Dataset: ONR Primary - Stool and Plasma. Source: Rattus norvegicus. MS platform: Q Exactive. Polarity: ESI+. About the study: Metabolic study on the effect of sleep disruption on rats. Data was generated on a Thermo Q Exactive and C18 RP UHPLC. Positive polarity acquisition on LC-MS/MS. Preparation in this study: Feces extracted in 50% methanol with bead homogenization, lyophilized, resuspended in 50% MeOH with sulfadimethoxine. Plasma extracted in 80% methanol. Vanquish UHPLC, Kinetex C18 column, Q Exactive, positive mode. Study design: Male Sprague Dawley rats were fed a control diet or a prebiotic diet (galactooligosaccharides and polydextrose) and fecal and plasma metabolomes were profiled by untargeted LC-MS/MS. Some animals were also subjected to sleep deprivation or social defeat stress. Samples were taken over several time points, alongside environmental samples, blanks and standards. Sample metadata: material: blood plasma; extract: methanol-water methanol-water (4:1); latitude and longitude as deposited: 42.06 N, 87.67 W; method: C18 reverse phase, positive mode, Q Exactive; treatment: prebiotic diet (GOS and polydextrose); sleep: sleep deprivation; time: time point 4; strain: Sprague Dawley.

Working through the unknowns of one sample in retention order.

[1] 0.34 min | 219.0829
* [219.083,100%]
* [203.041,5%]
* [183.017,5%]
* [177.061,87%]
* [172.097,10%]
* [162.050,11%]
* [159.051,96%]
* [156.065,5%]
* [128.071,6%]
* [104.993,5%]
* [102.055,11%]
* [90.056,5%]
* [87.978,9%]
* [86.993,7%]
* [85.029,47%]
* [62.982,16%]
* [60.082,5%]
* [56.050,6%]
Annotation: Formula: undetermined. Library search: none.

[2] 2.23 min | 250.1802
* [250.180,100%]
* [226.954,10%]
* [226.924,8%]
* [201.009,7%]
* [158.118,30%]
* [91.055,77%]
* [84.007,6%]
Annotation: Ion C15H24NO2+, likely [M]+ of C15H24NO2; structure open. (p = 0.83).
Fragment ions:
  91.055 C7H7+
  158.118 C8H16NO2+ (C7H8 lost)
  250.180 C15H24NO2+ precursor
Possible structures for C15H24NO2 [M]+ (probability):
  C[N+](C)(CCCCCC(=O)O)Cc1ccccc1 (in silico) (0.16)
  not listed (0.84)

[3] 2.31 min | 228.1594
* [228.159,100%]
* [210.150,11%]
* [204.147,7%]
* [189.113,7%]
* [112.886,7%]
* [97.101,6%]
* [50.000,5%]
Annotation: Tentative composition C12H22NO3+. (p = 0.81).
Fragment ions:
  97.101 C7H13+
  210.150 C12H20NO2+ (H2O lost)
  228.159 C12H22NO3+ precursor

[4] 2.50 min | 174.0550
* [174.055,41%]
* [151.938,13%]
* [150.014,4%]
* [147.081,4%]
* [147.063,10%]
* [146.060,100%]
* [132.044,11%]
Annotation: The ion is C10H8NO2+. This scan alone may not settle the call. (p = 0.97).
Fragment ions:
  132.044 C8H6NO+ (C2H2O lost)
  146.060 C9H8NO+ (CO lost)
  174.055 C10H8NO2+ precursor
Possible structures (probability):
  N-Phenylmaleimide, O=C1C=CC(=O)N1c1ccccc1 as [M+H]+ (0.08)
  (2-oxo-2,3-dihydro-1H-indol-3-yl)acetic acid, O=C(O)CC1C(O)=Nc2ccccc21 as [M+H-H2O]+ (0.05)
  not listed (0.87)

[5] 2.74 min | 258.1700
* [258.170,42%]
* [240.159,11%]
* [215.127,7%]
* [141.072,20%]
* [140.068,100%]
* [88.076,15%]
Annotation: The ion is C13H24NO4+. This ion alone may not settle the call. Some main peaks are unassigned, so the spectrum may be mixed.

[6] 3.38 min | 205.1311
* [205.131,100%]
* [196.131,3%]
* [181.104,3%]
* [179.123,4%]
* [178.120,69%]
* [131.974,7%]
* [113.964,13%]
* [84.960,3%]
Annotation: The ion is C10H18N2NaO+. This scan alone may not settle the call. (p = 0.93).
Fragment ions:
  178.120 C9H17NNaO+ (HCN lost)
  205.131 C10H18N2NaO+ precursor

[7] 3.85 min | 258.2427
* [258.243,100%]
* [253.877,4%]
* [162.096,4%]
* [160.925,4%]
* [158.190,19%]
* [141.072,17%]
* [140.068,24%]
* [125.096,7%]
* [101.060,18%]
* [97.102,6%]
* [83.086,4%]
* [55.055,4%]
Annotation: Ion C15H32NO2+, likely [M+H]+ of C15H31NO2; structure open. Likely class: Fatty Acyls. (p = 0.74).
Fragment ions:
  55.055 C4H7+
  83.086 C6H11+
  97.102 C7H13+
  101.060 C5H9O2+
  125.096 C8H13O+
  158.190 C10H24N+
  258.243 C15H32NO2+ precursor
Possible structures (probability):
  Cyclopentadecanolide, O=C1CCCCCCCCCCCCCCO1 as [M+NH4]+ (0.17)
  (4-methoxy-4-oxobutyl)-dimethyl-octylazanium, CCCCCCCC[N+](C)(C)CCCC(=O)OC as [M]+ (0.04)
  not listed (0.79)

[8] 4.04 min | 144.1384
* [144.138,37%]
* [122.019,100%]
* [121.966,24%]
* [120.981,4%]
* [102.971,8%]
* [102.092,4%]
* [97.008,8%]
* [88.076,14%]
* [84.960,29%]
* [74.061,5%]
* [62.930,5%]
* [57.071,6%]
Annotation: Ion C8H18NO+, likely [M+H]+ of C8H17NO; structure open. Some main peaks are unassigned, so the spectrum may be mixed.
